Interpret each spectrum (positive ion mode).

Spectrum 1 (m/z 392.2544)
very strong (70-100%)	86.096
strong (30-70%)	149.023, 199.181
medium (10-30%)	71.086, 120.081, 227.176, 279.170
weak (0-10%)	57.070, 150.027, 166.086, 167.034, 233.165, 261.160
[M+H]+ of C21H33N3O4; a weak lead is Leu-Leu-Phe, CC(C)CC(N)C(=O)NC(CC(C)C)C(=O)NC(Cc1ccccc1)C(=O)O or something close to it. Eluted at 217 s.
Chance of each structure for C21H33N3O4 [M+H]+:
- Leu-Leu-Phe, CC(C)CC(N)C(=O)NC(CC(C)C)C(=O)NC(Cc1ccccc1)C(=O)O 23%
- Leu-Ile-Phe, CCC(C)C(NC(=O)C(N)CC(C)C)C(=O)NC(Cc1ccccc1)C(=O)O 10%
- Ile-Leu-Phe, CCC(C)C(N)C(=O)NC(CC(C)C)C(=O)NC(Cc1ccccc1)C(=O)O 6%
- Ile-Ile-Phe, CCC(C)C(N)C(=O)NC(C(=O)NC(Cc1ccccc1)C(=O)O)C(C)CC 6%
- none of these 55%
Assigned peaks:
- 279.170 = C15H23N2O3+
- 233.165 = C14H21N2O+
- 227.176 = C12H23N2O2+
- 199.181 = C11H23N2O+
- 167.034 = C8H7O4+
- 166.086 = C9H12NO2+
- 149.023 = C8H5O3+
- 120.081 = C8H10N+
- 86.096 = C5H12N+
- 71.086 = C5H11+
- 57.070 = C4H9+

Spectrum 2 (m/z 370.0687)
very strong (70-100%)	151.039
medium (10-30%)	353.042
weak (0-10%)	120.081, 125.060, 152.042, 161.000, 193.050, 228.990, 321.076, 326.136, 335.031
Likely formula C16H13ClO7 ([M+NH4]+, ion C16H17ClNO7+). Eluted at 205 s.
Assigned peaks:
- 353.042 = C16H14ClO7+ (loss of NH3)
- 228.990 = C9H6ClO5+
- 193.050 = C10H9O4+
- 161.000 = C6H6ClO3+
- 151.039 = C8H7O3+
- 125.060 = C7H9O2+

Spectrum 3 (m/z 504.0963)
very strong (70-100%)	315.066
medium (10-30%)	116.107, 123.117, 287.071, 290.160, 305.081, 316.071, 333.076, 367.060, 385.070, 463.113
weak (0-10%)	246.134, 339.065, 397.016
Small ions: 123.117 C9H15+, 116.107 C6H14NO+. No confident formula. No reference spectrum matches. Eluted at 192 s.

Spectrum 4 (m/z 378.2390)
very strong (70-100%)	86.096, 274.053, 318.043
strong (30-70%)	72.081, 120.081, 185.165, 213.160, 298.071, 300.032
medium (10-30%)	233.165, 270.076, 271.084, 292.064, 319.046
Likely formula C20H31N3O4 ([M+H]+, ion C20H32N3O4+). Much of the strong signal is not assigned to this ion. Eluted at 200 s.

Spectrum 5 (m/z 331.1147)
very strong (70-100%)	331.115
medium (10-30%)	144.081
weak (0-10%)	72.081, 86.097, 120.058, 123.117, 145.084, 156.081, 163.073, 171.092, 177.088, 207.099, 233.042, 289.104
Neutral losses: C2H2O to 289.104. Small ions: 171.092 C11H11N2+, 156.081 C11H10N+, 144.081 C10H10N+, 123.117 C9H15+, 86.097 C5H12N+, 72.081 C4H10N+. Tentative formulas, best first: C14H15N6O4+ (88% of fragment height). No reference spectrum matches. Eluted at 203 s.

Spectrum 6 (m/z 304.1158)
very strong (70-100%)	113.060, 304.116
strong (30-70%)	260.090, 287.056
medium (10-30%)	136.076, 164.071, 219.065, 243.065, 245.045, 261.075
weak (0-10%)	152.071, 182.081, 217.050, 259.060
Tentative composition C14H19NNaO5+. Eluted at 197 s.
Assigned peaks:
- 304.116 = C14H19NNaO5+ precursor
- 260.090 = C12H15NNaO4+ (loss of C2H4O)
- 219.065 = C12H11O4+ (loss of C2H8NNaO)
- 217.050 = C12H9O4+ (loss of C2H10NNaO)
- 182.081 = C9H12NO3+
- 164.071 = C9H10NO2+
- 152.071 = C8H10NO2+
- 136.076 = C8H10NO+
- 113.060 = C6H9O2+

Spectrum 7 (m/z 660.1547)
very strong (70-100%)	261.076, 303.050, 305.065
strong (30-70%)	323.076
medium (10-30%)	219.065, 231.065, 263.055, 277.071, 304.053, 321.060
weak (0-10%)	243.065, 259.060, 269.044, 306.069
Tentative composition C30H30NO16+. This ion alone may not settle the call. Eluted at 213 s.
Assigned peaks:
- 323.076 = C15H15O8+
- 321.060 = C15H13O8+
- 305.065 = C15H13O7+
- 303.050 = C15H11O7+
- 277.071 = C14H13O6+
- 269.044 = C15H9O5+
- 263.055 = C13H11O6+
- 261.076 = C14H13O5+
- 259.060 = C14H11O5+
- 243.065 = C14H11O4+
- 231.065 = C13H11O4+
- 219.065 = C12H11O4+

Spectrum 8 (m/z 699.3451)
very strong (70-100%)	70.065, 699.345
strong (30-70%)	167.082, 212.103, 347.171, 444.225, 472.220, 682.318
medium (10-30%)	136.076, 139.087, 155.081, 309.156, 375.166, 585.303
Neutral losses: NH3 to 682.318. Tentative formulas, best first: C32H51N4O13+ (96% of fragment height); C33H55N4O8S2+ (96% of fragment height). Assuming C32H51N4O13+: peaks explained: 682.318 C32H48N3O13+, 585.303 C28H45N2O11+, 347.171 C17H23N4O4+, 309.156 C14H21N4O4+, 212.103 C9H14N3O3+, 167.082 C8H11N2O2+, 155.081 C7H11N2O2+, 139.087 C7H11N2O+, 136.076 C8H10NO+, 70.065 C4H8N+. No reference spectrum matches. Eluted at 199 s.

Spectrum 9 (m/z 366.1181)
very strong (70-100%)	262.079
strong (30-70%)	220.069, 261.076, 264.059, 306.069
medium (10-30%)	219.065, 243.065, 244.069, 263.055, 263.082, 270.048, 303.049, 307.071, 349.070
Tentative composition C17H20NO8+. This scan alone may not settle the call. Much of the strong signal is not assigned to this ion. Eluted at 211 s.

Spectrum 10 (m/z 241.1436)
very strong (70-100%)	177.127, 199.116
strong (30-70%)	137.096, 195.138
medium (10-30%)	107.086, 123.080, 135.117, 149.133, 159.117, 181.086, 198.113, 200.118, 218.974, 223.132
Likely formula C13H20O4 ([M+H]+, ion C13H21O4+). Eluted at 191 s.
Assigned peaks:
- 223.132 = C13H19O3+ (loss of H2O)
- 195.138 = C12H19O2+ (loss of CH2O2)
- 181.086 = C10H13O3+ (loss of C3H8O)
- 177.127 = C12H17O+ (loss of CH2O2 + H2O)
- 159.117 = C12H15+ (loss of CH6O4)
- 149.133 = C11H17+ (loss of C2H4O4)
- 137.096 = C9H13O+
- 135.117 = C10H15+
- 123.080 = C8H11O+
- 107.086 = C8H11+

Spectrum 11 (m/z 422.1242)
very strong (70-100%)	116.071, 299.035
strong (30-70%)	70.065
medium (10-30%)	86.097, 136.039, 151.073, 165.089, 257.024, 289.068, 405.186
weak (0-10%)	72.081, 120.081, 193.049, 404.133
Small ions: 120.081 C8H10N+, 116.071 C5H10NO2+, 86.097 C5H12N+, 72.081 C4H10N+, 70.065 C4H8N+. Possible markers: 70.065 (proline immonium). Tentative formulas, best first: C18H25NNaO7S+ (73% of fragment height). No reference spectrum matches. Eluted at 198 s.

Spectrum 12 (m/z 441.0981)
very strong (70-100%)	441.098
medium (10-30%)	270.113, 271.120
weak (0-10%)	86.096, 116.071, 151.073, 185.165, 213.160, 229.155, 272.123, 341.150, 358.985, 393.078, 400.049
Small ions: 116.071 C5H10NO2+, 86.096 C5H12N+. Possible markers: 86.096 (leucine or isoleucine immonium). Tentative formulas, best first: C20H23Cl2N2O5+ (82% of fragment height). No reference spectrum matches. Eluted at 202 s.

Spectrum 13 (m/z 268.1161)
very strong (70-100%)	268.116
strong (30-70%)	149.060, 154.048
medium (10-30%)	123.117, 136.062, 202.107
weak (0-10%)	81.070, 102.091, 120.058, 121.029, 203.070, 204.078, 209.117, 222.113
Small ions: 136.062 C5H6N5+, 123.117 C9H15+, 102.091 C5H12NO+, 81.070 C6H9+. Possible markers: 136.062 (protonated adenine). Tentative formulas, best first: C11H19NNaO5+ (56% of fragment height). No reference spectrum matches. Eluted at 203 s.

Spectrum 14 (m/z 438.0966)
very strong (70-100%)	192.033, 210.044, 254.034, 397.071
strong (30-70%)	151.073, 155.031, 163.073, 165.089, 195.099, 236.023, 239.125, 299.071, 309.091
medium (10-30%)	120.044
No confident formula. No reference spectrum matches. Eluted at 188 s.

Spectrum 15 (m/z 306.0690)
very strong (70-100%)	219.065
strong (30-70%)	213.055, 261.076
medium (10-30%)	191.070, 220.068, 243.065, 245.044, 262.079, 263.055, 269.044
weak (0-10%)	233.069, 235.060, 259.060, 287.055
Likely formula C15H12O7 ([M+H]+, ion C15H13O7+). What was isolated is the M+1 isotope of that ion. Eluted at 214 s.

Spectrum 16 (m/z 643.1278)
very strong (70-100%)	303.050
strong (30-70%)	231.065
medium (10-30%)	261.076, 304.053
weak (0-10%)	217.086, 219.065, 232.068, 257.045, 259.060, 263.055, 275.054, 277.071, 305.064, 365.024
Likely formula C30H26O16 ([M+H]+, ion C30H27O16+). Eluted at 217 s.
Assigned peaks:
- 303.050 = C15H11O7+
- 277.071 = C14H13O6+
- 261.076 = C14H13O5+
- 259.060 = C14H11O5+
- 257.045 = C14H9O5+
- 231.065 = C13H11O4+
- 219.065 = C12H11O4+

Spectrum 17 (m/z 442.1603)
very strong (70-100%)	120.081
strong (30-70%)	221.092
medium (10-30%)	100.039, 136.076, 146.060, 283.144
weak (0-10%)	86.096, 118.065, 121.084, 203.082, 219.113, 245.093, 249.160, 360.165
Tentative formulas, best first: C22H24N3O7+ (91% of fragment height). If right, neutral C22H23N3O7, [M+H]+. Assuming C22H24N3O7+: fragment formulas: 283.144 C17H19N2O2+, 245.093 C13H13N2O3+, 221.092 C11H13N2O3+, 219.113 C12H15N2O2+, 203.082 C11H11N2O2+, 146.060 C9H8NO+, 136.076 C8H10NO+, 120.081 C8H10N+, 118.065 C8H8N+, 100.039 C4H6NO2+, 86.096 C5H12N+. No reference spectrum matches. Eluted at 214 s.

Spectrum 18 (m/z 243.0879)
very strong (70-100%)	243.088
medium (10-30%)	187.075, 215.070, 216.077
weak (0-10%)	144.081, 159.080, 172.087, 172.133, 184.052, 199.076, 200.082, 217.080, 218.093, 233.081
Reads as calcium adduct ion (CaC8H20O4Na+). Eluted at 206 s.

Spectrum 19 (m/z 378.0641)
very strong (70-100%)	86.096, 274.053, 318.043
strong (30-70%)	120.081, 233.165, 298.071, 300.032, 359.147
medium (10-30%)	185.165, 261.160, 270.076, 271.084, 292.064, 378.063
Tentative composition C17H16NO7S+. Eluted at 201 s.
Assigned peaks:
- 378.063 = C17H16NO7S+ precursor
- 318.043 = C15H12NO5S+ (loss of C2H4O2)
- 300.032 = C15H10NO4S+ (loss of C2H6O3)
- 298.071 = C16H12NO5+ (loss of CH4O2S)
- 292.064 = C14H14NO4S+ (loss of C3H2O3)
- 274.053 = C14H12NO3S+
- 271.084 = C15H13NO4+•
- 270.076 = C15H12NO4+
- 120.081 = C8H10N+

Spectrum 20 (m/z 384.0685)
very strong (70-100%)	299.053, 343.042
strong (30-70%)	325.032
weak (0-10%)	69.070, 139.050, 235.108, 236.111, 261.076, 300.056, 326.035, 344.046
Tentative composition C17H15NNaO8+. This ion alone may not settle the call. Eluted at 211 s.
Assigned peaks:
- 343.042 = C15H12NaO8+ (loss of C2H3N)
- 325.032 = C15H10NaO7+ (loss of C2H5NO)
- 299.053 = C14H12NaO6+ (loss of C3H3NO2)

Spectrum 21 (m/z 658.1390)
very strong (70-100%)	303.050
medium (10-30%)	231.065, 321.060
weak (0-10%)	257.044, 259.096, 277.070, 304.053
Tentative composition C30H28NO16+. This ion alone may not settle the call. Eluted at 210 s.
Assigned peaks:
- 321.060 = C15H13O8+
- 303.050 = C15H11O7+
- 277.070 = C14H13O6+
- 259.096 = C15H15O4+
- 257.044 = C14H9O5+
- 231.065 = C13H11O4+

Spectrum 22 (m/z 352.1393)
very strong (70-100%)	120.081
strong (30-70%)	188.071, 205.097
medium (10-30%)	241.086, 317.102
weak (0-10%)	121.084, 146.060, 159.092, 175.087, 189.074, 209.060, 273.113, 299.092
Tentative composition C17H22NO7+. Eluted at 195 s.
Assigned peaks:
- 317.102 = C17H17O6+ (loss of H2O + NH3)
- 299.092 = C17H15O5+ (loss of 2 H2O + NH3)
- 241.086 = C15H13O3+
- 188.071 = C11H10NO2+

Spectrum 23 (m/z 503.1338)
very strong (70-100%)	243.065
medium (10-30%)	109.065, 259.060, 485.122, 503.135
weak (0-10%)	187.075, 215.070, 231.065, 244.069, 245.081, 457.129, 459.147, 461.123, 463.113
Likely formula C28H22O9 ([M+H]+, ion C28H23O9+). Eluted at 210 s.
Assigned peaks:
- 503.135 = C28H23O9+ precursor
- 485.122 = C28H21O8+ (loss of H2O)
- 461.123 = C26H21O8+ (loss of C2H2O)
- 457.129 = C27H21O7+ (loss of CH2O2)
- 259.060 = C14H11O5+
- 245.081 = C14H13O4+
- 243.065 = C14H11O4+
- 231.065 = C13H11O4+
- 215.070 = C13H11O3+
- 187.075 = C12H11O2+
- 109.065 = C7H9O+

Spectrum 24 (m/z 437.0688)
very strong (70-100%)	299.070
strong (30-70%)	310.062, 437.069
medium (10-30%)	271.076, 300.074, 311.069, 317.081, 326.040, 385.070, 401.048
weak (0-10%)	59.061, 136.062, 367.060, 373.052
Neutral losses: 2 H2O to 401.048. Small ions: 136.062 C5H6N5+, 59.061 C2H7N2+. No confident formula. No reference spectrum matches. Eluted at 195 s.

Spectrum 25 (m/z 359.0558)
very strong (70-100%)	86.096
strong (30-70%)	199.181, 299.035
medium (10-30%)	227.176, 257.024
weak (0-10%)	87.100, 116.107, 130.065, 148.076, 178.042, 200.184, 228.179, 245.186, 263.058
Likely formula C15H16Cl2N2O4 ([M+H]+, ion C15H17Cl2N2O4+). This scan alone may not settle the call. Eluted at 198 s.
Assigned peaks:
- 299.035 = C13H13Cl2N2O2+ (loss of C2H4O2)
- 263.058 = C13H12ClN2O2+ (loss of C2H5ClO2)
- 257.024 = C11H11Cl2N2O+
- 178.042 = C10H9ClN+
- 130.065 = C9H8N+
- 86.096 = C5H12N+

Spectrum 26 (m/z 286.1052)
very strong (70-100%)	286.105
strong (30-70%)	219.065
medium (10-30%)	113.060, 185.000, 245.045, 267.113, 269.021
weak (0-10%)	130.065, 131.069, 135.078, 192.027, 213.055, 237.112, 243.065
Likely formula C14H17NO4 ([M+Na]+, ion C14H17NNaO4+). This ion alone may not settle the call. Eluted at 193 s.
Assigned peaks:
- 286.105 = C14H17NNaO4+ precursor
- 237.112 = C13H17O4+ (loss of CNNa)
- 219.065 = C12H11O4+ (loss of C2H6NNa)
- 213.055 = C13H9O3+ (loss of CH8NNaO)
- 192.027 = C7H7NNaO4+ (loss of C7H10)
- 135.078 = C7H12NaO+
- 130.065 = C9H8N+
- 113.060 = C6H9O2+

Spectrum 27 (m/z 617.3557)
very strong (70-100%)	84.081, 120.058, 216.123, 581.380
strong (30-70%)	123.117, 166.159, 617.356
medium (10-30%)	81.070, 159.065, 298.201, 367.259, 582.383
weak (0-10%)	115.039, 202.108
Neutral losses: HCl to 581.380. Small ions: 166.159 C11H20N+, 159.065 C7H11O4+, 123.117 C9H15+, 115.039 C5H7O3+, 84.081 C5H10N+, 81.070 C6H9+. Possible markers: 84.081 (lysine or pipecolate immonium). No confident formula. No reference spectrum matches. Eluted at 204 s.

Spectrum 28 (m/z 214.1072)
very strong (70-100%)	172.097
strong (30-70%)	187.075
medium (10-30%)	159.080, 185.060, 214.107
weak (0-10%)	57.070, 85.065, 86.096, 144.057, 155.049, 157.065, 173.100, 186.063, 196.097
Likely formula C10H15NO4 ([M+H]+, ion C10H16NO4+). This scan alone may not settle the call. Eluted at 212 s.
Assigned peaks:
- 214.107 = C10H16NO4+ precursor
- 196.097 = C10H14NO3+ (loss of H2O)
- 172.097 = C8H14NO3+ (loss of C2H2O)
- 86.096 = C5H12N+
- 85.065 = C5H9O+
- 57.070 = C4H9+

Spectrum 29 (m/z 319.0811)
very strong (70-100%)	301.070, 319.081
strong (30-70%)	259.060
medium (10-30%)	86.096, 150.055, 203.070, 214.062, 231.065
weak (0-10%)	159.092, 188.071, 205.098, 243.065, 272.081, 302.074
Neutral losses: H2O to 301.070, C2H4O2 to 259.060. Small ions: 86.096 C5H12N+. No confident formula. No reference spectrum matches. Eluted at 190 s.

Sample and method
Organism or sample type: Alternaria
Instrument: Q Exactive
Sample: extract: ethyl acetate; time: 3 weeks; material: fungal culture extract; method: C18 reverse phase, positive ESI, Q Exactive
Study: Chemical and Genetic Fungal Diversity
Repository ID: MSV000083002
